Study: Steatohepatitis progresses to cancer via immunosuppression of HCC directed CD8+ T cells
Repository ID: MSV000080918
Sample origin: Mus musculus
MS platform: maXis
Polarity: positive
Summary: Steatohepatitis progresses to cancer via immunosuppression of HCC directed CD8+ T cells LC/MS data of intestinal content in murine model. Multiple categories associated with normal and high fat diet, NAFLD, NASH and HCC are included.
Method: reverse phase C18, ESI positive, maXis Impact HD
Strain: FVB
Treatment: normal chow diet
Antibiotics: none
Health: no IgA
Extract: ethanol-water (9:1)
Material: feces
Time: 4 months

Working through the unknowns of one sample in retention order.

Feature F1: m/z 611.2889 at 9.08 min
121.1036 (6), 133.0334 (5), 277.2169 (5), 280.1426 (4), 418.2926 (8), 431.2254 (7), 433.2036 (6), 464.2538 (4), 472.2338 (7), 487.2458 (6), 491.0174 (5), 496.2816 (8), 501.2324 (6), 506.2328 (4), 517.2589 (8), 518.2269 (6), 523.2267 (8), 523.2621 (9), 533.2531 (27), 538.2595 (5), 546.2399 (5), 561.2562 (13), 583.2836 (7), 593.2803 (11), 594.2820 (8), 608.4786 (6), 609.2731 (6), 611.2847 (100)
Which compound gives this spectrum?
Ion formula probably C35H39N4O6+. A better scan would help confirm this. Confidence 0.85.
Chance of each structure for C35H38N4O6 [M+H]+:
CCc1c2[nH]c(c1C)C=C1NC(=C3c4[nH]c(c(C)c4C(=O)C3C(=O)OC)C=c3[nH]c(c(C=O)c3CC)=C2)C(CCC(=O)O)C1C (0.11)
C=Cc1c2[nH]c(c1C=O)C=C1NC(C3=c4[nH]c(c(C)c4=C(O)C3C(=O)OC)C=c3[nH]c(c(C)c3CC)=C2)C(CCC(=O)O)C1C (0.05)
other (0.84)
Assigned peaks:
611.2847 = C35H39N4O6+ precursor
594.2820 = C35H38N4O5+•
546.2399 = C34H32N3O4+ loss of CH7NO2
538.2595 = C34H36NO5+ loss of CH3N3O
533.2531 = C33H33N4O3+ loss of C2H6O3
523.2267 = C35H29N3O2+•
518.2269 = C29H32N3O6+ loss of C6H7N
506.2328 = C33H32NO4+
496.2816 = C31H36N4O2+•
487.2458 = C29H33N3O4+•
472.2338 = C29H32N2O4+•
464.2538 = C27H34N3O4+
431.2254 = C31H29NO+•
280.1426 = C14H20N2O4+•
277.2169 = C18H29O2+

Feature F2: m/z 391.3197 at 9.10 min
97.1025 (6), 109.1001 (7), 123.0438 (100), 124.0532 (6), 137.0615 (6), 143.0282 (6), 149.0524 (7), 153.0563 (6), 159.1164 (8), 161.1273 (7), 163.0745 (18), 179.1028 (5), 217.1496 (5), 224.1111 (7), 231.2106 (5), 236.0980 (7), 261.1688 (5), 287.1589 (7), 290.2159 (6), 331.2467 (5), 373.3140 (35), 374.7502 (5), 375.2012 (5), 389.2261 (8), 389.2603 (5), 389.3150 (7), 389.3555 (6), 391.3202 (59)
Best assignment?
Ion formula probably C25H43O3+. Confidence 0.58.
Assigned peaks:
391.3202 = C25H43O3+ precursor
231.2106 = C17H27+
163.0745 = C10H11O2+
159.1164 = C12H15+
123.0438 = C7H7O2+

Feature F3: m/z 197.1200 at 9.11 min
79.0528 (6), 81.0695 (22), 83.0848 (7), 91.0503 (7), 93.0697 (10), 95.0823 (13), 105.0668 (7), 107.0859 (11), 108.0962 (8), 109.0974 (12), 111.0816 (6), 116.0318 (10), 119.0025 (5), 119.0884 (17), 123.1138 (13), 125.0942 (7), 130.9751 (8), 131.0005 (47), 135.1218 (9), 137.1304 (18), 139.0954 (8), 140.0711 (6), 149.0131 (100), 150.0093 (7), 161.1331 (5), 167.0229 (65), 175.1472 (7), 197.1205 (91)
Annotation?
No confident formula. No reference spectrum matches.

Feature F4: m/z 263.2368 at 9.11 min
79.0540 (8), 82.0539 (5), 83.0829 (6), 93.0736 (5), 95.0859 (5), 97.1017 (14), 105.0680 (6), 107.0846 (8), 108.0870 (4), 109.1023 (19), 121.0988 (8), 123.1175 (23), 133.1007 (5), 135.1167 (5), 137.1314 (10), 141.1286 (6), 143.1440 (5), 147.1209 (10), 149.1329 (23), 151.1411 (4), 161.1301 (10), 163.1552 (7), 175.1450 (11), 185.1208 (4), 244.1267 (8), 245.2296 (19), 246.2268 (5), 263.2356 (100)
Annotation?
Composition C18H31O+; not identified further.

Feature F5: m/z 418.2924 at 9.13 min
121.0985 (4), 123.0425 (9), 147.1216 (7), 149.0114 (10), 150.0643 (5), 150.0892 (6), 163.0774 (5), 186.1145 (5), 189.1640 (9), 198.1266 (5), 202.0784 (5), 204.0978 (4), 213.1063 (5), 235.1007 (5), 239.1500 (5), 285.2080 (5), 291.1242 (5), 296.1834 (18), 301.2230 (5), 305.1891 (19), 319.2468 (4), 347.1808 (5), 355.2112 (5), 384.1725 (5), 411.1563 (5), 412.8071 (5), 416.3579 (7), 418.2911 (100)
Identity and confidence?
No confident formula. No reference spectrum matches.

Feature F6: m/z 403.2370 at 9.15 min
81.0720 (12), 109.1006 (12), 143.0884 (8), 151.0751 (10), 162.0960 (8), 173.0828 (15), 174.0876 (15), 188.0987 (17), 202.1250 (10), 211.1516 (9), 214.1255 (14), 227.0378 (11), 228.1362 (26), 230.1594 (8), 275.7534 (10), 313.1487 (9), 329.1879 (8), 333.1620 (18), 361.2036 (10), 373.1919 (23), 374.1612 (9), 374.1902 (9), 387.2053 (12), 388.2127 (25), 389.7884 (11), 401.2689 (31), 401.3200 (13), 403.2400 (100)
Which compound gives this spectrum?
Ion formula probably C26H31N2O2+. A better scan would help confirm this.

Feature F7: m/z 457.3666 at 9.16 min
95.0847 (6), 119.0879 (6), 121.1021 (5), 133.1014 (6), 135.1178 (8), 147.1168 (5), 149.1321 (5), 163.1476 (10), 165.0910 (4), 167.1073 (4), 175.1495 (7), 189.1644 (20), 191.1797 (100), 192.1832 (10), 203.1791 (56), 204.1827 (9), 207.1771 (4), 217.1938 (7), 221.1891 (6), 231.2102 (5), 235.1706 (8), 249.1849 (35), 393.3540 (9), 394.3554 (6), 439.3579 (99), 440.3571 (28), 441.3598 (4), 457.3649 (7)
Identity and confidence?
Tentatively Oleanolic acid, CC1(C)CCC2(C(=O)O)CCC3(C)C(=CCC4C5(C)CCC(O)C(C)(C)C5CCC43C)C2C1 or a related isomer (C30H48O3, [M+H]+). Likely class: Prenol lipids. Confidence 0.66.
Chance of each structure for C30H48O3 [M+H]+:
Oleanolic acid, CC1(C)CCC2(C(=O)O)CCC3(C)C(=CCC4C5(C)CCC(O)C(C)(C)C5CCC43C)C2C1 (0.20)
Ursolic acid, CC1CCC2(C(=O)O)CCC3(C)C(=CCC4C5(C)CCC(O)C(C)(C)C5CCC43C)C2C1C (0.12)
Katonic acid, CC1(C(=O)O)CCC2(C)CCC3(C)C(=CCC4C5(C)CCC(O)C(C)(C)C5CCC43C)C2C1 (0.07)
Ursolic acid (Malol), CC1CC(C(=O)O)C2CCC3(C)C(=CCC4C5(C)CCC(O)C(C)(C)C5CCC43C)C2C1C (0.05)
Oleanolic Acid (Caryophyllin), CC1(C)CC(C(=O)O)C2CCC3(C)C(=CCC4C5(C)CCC(O)C(C)(C)C5CCC43C)C2C1 (0.05)
other (0.51)
Assigned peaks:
457.3649 = C30H49O3+ precursor
439.3579 = C30H47O2+ loss of H2O
249.1849 = C16H25O2+
231.2102 = C17H27+
221.1891 = C15H25O+
203.1791 = C15H23+
191.1797 = C14H23+
189.1644 = C14H21+
165.0910 = C10H13O2+
163.1476 = C12H19+
149.1321 = C11H17+
147.1168 = C11H15+
133.1014 = C10H13+
121.1021 = C9H13+
95.0847 = C7H11+

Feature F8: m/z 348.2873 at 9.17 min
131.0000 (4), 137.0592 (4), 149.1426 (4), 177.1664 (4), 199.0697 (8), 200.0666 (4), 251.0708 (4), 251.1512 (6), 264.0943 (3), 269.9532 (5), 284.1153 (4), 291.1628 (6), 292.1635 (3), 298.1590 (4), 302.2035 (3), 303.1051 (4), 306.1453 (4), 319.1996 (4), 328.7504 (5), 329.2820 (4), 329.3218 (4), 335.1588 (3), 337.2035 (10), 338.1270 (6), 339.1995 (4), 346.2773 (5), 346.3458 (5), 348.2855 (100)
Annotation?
Ion formula probably C20H39NNaO2+. This ion alone may not settle the call.
